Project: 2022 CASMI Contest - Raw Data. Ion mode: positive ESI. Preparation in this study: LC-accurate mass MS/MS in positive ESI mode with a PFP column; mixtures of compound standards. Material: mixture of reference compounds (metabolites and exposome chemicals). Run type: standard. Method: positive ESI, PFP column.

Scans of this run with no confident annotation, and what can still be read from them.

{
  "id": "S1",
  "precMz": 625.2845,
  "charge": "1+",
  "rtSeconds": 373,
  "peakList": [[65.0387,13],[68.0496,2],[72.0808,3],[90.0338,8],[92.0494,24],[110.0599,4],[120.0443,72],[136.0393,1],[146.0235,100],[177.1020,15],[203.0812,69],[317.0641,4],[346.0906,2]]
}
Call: Likely CN(C)CCN(C)C(=O)c1ccc(NC(=O)Nc2ccc(-c3nc(N4CCOCC4)c4ccn(CC(F)(F)F)c4n3)cc2)cc1 (C31H35F3N8O3, [M+H]+). Likely class: Benzene and substituted derivatives. Estimated probability 0.77.
Chance of each structure for C31H35F3N8O3 [M+H]+: CN(C)CCN(C)C(=O)c1ccc(NC(=O)Nc2ccc(-c3nc(N4CCOCC4)c4ccn(CC(F)(F)F)c4n3)cc2)cc1: 0.77; none of these: 0.23
Peak formulas, by exact mass: m/z 65.0387 C5H5+; m/z 90.0338 C6H4N+; m/z 92.0494 C6H6N+; m/z 110.0599 C6H8NO+; m/z 120.0443 C7H6NO+; m/z 177.1020 C10H13N2O+

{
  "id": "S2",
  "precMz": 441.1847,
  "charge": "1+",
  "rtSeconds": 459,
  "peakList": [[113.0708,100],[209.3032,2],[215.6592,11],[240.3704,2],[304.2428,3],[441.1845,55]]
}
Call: [M+H]+ of C24H26ClFN4O; best candidate, uncertain: Sertindole, O=C1NCCN1CCN1CCC(c2cn(-c3ccc(F)cc3)c3ccc(Cl)cc23)CC1. Likely class: Pyrroles. Estimated probability 0.64.
Chance of each structure for C24H26ClFN4O [M+H]+: Sertindole, O=C1NCCN1CCN1CCC(c2cn(-c3ccc(F)cc3)c3ccc(Cl)cc23)CC1: 0.64; none of these: 0.36
Peak formulas, by exact mass: m/z 113.0708 C5H9N2O+; m/z 441.1845 precursor

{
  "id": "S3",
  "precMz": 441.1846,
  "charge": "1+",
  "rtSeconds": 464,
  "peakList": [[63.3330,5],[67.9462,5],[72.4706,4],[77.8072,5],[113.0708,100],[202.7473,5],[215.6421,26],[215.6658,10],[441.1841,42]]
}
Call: Likely Sertindole, O=C1NCCN1CCN1CCC(c2cn(-c3ccc(F)cc3)c3ccc(Cl)cc23)CC1 (C24H26ClFN4O, [M+H]+). Estimated probability 0.83.
Chance of each structure for C24H26ClFN4O [M+H]+: Sertindole, O=C1NCCN1CCN1CCC(c2cn(-c3ccc(F)cc3)c3ccc(Cl)cc23)CC1: 0.83; none of these: 0.17
Peak formulas, by exact mass: m/z 113.0708 C5H9N2O+ (piece *CCN1CCNC1=O); m/z 441.1841 precursor

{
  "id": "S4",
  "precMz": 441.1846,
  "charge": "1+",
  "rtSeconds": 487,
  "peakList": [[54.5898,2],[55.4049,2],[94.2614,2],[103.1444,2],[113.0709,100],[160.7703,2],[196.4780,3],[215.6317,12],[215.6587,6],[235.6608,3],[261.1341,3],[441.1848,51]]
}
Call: Likely Sertindole, O=C1NCCN1CCN1CCC(c2cn(-c3ccc(F)cc3)c3ccc(Cl)cc23)CC1 (C24H26ClFN4O, [M+H]+). Estimated probability 0.83.
Chance of each structure for C24H26ClFN4O [M+H]+: Sertindole, O=C1NCCN1CCN1CCC(c2cn(-c3ccc(F)cc3)c3ccc(Cl)cc23)CC1: 0.83; none of these: 0.17
Peak formulas, by exact mass: m/z 113.0709 C5H9N2O+ (piece *CCN1CCNC1=O); m/z 441.1848 precursor
